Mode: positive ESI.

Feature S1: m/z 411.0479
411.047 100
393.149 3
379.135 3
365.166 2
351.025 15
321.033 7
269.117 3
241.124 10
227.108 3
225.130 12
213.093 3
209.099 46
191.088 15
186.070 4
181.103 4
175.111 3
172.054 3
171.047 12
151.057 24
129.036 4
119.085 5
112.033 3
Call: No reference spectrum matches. Formula candidates: C16H20BrN4O2S+, score 0.28. Precursor loses C2H4O2 to 351.025. Small ions: 119.085 C9H11+. RT 280 s.

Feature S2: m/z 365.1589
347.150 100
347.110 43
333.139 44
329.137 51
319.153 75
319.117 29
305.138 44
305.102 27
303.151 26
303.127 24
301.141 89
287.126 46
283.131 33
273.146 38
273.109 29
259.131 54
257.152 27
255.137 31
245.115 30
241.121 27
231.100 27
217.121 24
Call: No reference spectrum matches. Formula candidates: C20H21N4O3+, score 0.12. Precursor loses 2 H2O to 329.137, CH2O2 to 319.153, CH2O2 + H2O to 301.141. RT 281 s.

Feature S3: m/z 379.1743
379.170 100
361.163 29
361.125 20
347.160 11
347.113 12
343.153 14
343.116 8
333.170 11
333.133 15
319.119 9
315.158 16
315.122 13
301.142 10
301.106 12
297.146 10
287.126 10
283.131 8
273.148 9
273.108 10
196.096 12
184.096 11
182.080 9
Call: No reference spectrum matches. No confident formula. Precursor loses H2O to 361.163, 2 H2O to 343.153, CH2O2 + H2O to 315.158. RT 286 s.

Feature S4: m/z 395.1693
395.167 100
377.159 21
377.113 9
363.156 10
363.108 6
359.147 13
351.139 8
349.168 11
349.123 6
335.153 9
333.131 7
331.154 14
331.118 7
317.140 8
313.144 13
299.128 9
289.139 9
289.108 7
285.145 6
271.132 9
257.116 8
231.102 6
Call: Ion C20H27O8+, likely [M+H]+ of C20H26O8; structure open. RT 288 s.

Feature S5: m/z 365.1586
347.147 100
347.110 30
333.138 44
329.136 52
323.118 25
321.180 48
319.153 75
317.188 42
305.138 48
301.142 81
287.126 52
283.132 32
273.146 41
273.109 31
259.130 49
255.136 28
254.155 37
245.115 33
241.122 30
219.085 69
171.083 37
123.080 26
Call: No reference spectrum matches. No confident formula. Precursor loses H2O to 347.147, 2 H2O to 329.136, CH2O2 to 319.153, CH2O2 + H2O to 301.142. Small ions: 123.080 C8H11O+. RT 297 s.

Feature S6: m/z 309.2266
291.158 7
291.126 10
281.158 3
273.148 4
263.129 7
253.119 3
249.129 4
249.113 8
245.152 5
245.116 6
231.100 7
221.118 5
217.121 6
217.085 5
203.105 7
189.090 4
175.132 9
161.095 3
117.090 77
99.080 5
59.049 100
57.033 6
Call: Ion C15H33O6+, likely [M+H]+ of C15H32O6; structure open. A better scan would help confirm this. (p = 0.91). RT 298 s.
Peak assignments: 57.033 C3H5O+; 59.049 C3H7O+; 99.080 C6H11O+; 117.090 C6H13O2+ (C9H20O4 lost); 175.132 C9H19O3+ (C6H14O3 lost)
Structure candidates for C15H32O6 [M+H]+, most likely first: PPG (5), CC(O)COC(C)COC(C)COC(C)COC(C)CO (30%); CC(O)COC(C)COCC(C)OCC(C)OCC(C)O (19%); CC(O)COCC(C)OC(C)COCC(C)OC(C)CO (4%); other (47%)

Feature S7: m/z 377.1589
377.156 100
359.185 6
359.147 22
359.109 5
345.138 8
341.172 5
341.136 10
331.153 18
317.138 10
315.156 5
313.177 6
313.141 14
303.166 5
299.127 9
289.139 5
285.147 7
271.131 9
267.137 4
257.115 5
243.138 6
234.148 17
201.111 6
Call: Ion C20H25O7+, likely [M+H]+ of C20H24O7; structure open. (p = 0.77). RT 298 s.
Peak assignments: 201.111 C10H17O4+ (C10H8O3 lost); 243.138 C16H19O2+ (C4H6O5 lost); 257.115 C16H17O3+ (C4H8O4 lost); 267.137 C18H19O2+ (C2H6O5 lost); 271.131 C17H19O3+ (C3H6O4 lost); 285.147 C18H21O3+ (C2H4O4 lost); 299.127 C18H19O4+ (C2H6O3 lost); 313.141 C19H21O4+ (CH2O2 + H2O lost); 315.156 C19H23O4+ (CH2O3 lost); 317.138 C18H21O5+ (C2H4O2 lost); 331.153 C19H23O5+ (CH2O2 lost); 341.136 C20H21O5+ (2 H2O lost); 359.147 C20H23O6+ (H2O lost); 377.156 C20H25O7+ precursor

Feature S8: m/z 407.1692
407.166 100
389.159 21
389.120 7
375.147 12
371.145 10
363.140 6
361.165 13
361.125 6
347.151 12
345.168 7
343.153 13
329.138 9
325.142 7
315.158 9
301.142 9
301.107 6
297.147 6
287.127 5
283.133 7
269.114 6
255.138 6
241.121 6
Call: Ion C21H27O8+, likely [M+H]+ of C21H26O8; structure open. (p = 0.78). RT 299 s.
Peak assignments: 241.121 C16H17O2+ (C5H10O6 lost); 255.138 C17H19O2+ (C4H8O6 lost); 287.127 C17H19O4+ (C4H8O4 lost); 297.147 C19H21O3+ (C2H6O5 lost); 301.142 C18H21O4+ (C3H6O4 lost); 315.158 C19H23O4+ (C2H4O4 lost); 325.142 C20H21O4+ (CH6O4 lost); 329.138 C19H21O5+ (C2H6O3 lost); 343.153 C20H23O5+ (CH2O2 + H2O lost); 345.168 C20H25O5+ (CH2O3 lost); 361.125 C19H21O7+ (C2H6O lost); 407.166 C21H27O8+ precursor

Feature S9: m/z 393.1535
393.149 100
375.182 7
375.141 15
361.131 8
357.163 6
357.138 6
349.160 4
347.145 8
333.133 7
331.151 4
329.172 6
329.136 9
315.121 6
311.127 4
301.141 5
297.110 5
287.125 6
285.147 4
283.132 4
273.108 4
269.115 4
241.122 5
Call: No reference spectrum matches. No confident formula. Precursor loses H2O to 375.141, CH2O2 + H2O to 329.136. RT 302 s.

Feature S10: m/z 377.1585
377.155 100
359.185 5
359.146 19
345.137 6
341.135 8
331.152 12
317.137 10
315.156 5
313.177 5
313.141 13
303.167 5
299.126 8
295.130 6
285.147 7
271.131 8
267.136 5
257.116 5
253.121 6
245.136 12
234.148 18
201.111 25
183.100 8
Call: Ion C20H25O7+, likely [M+H]+ of C20H24O7; structure open. (p = 0.77). RT 302 s.
Peak assignments: 183.100 C10H15O3+ (C10H10O4 lost); 201.111 C10H17O4+ (C10H8O3 lost); 245.136 C12H21O5+ (C8H4O2 lost); 253.121 C17H17O2+ (C3H8O5 lost); 257.116 C16H17O3+ (C4H8O4 lost); 267.136 C18H19O2+ (C2H6O5 lost); 271.131 C17H19O3+ (C3H6O4 lost); 285.147 C18H21O3+ (C2H4O4 lost); 299.126 C18H19O4+ (C2H6O3 lost); 313.141 C19H21O4+ (CH2O2 + H2O lost); 315.156 C19H23O4+ (CH2O3 lost); 317.137 C18H21O5+ (C2H4O2 lost); 331.152 C19H23O5+ (CH2O2 lost); 341.135 C20H21O5+ (2 H2O lost); 359.146 C20H23O6+ (H2O lost); 377.155 C20H25O7+ precursor

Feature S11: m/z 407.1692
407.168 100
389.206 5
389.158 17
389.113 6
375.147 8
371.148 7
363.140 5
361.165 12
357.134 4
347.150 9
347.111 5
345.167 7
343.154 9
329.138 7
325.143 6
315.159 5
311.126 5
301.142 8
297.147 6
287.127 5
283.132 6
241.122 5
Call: Ion C21H27O8+, likely [M+H]+ of C21H26O8; structure open. RT 302 s.

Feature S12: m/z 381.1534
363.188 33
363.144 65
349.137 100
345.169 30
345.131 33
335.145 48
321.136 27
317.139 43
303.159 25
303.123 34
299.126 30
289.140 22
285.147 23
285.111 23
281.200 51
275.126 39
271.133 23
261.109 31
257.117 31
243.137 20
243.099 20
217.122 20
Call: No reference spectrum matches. No confident formula. Precursor loses 2 H2O to 345.131. RT 303 s.

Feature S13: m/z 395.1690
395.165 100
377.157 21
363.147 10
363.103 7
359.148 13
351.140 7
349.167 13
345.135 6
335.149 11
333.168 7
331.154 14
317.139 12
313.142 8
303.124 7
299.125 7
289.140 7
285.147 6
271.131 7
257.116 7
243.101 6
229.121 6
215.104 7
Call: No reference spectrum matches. No confident formula. Precursor loses H2O to 377.157, C6H12O6 to 215.104. RT 307 s.

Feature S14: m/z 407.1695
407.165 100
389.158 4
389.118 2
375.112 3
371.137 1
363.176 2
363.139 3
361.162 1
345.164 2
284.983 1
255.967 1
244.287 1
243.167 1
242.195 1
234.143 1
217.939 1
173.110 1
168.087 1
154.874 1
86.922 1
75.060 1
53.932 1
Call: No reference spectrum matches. No confident formula. Precursor loses H2O to 389.158, CH2O2 to 361.162. Small ions: 168.087 C6H10N5O+. RT 316 s.

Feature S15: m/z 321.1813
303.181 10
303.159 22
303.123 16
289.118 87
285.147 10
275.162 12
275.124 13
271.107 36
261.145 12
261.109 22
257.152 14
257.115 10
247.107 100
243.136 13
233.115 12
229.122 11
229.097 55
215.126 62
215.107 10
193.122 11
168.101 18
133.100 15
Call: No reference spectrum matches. No confident formula. Small ions: 133.100 C10H13+. RT 316 s.

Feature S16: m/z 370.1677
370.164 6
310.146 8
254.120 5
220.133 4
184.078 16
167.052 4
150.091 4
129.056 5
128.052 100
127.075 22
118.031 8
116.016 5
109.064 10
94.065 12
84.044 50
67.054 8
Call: Ion C18H28NO5S+, likely [M+H]+ of C18H27NO5S; structure open. (p = 0.84). RT 317 s.
Peak assignments: 67.054 C5H7+; 84.044 C4H6NO+; 94.065 C6H8N+; 109.064 C7H9O+; 116.016 C4H6NOS+; 118.031 C4H8NOS+; 127.075 C7H11O2+; 128.052 C6H10NS+; 167.052 C9H11OS+; 184.078 C9H14NOS+ (C9H14O4 lost); 220.133 C13H18NO2+ (C5H10O3S lost); 254.120 C13H20NO2S+ (C5H8O3 lost); 310.146 C16H24NO3S+ (C2H4O2 lost); 370.164 C18H28NO5S+ precursor

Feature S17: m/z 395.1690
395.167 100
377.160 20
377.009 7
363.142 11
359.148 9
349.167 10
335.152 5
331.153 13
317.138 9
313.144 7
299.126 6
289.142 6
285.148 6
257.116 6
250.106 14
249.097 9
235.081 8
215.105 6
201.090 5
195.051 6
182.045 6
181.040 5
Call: Ion C20H27O8+, likely [M+H]+ of C20H26O8; structure open. RT 320 s.

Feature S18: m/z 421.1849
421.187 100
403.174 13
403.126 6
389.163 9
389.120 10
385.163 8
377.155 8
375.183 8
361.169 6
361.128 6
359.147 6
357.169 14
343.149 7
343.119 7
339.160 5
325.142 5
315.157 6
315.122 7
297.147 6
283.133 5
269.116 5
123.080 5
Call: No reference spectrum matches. No confident formula. Precursor loses 2 H2O to 385.163. Small ions: 123.080 C8H11O+. RT 321 s.

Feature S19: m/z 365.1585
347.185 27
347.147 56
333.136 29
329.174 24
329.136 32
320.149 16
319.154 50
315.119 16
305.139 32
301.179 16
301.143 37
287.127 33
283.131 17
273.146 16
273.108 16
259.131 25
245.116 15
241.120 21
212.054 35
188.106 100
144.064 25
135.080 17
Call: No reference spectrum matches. Formula candidates: C16H27N2NaO4P+, score 0.09. Precursor loses H2O to 347.147, 2 H2O to 329.136. Small ions: 144.064 C6H10NO3+, 135.080 C9H11O+. RT 324 s.

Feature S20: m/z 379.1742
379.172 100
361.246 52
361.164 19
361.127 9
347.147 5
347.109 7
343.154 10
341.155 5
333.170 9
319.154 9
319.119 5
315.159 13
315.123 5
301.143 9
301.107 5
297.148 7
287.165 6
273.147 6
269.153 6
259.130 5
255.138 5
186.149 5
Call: The ion is C20H27O7+. A better scan would help confirm this. RT 325 s.

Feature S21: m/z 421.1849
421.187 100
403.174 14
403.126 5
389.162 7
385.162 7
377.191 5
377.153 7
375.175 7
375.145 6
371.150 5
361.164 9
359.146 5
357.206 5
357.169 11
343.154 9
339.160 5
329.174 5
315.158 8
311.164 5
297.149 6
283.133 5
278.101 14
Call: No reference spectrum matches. No confident formula. Precursor loses H2O to 403.174, 2 H2O to 385.162. RT 333 s.

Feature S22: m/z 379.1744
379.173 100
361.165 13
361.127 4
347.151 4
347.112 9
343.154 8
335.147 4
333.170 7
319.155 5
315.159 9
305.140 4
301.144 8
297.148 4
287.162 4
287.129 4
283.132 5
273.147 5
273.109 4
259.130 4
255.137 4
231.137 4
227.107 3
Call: The ion is C20H27O7+. A better scan would help confirm this. RT 334 s.

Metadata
Source given for the study: environmental samples
Mass spectrometer: LTQ Orbitrap Elite
Run details: material: seawater or river water; setting: pier ocean water; latitude and longitude as deposited: 32.58 N, 117.14 W; extract: PPL solid-phase extraction; site: Imperial Beach; method: LC-MS/MS positive mode, LTQ Orbitrap Elite
Title: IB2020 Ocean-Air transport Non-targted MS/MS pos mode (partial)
